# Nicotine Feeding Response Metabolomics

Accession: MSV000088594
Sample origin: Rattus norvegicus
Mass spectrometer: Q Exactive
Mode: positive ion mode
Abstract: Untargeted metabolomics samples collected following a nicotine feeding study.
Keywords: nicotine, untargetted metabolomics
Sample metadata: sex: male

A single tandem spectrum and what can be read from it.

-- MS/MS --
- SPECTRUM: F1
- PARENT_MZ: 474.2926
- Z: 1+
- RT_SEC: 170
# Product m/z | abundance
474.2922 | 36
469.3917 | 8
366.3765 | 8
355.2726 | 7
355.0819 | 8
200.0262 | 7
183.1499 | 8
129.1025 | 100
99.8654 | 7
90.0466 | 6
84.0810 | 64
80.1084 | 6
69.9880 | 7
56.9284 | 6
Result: Tentative composition C21H40N5O7+. Confidence 0.51.
Peaks:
  84.0810 = C5H10N+
  129.1025 = C6H13N2O+
  183.1499 = C10H19N2O+
  474.2922 = C21H40N5O7+ (precursor)
Ranked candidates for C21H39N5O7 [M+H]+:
  0.16 CC(C)C(NC(=O)C(N)CCCCN)C(=O)NC(C(=O)NC(CCC(=O)O)C(=O)O)C(C)C
  0.84 something else
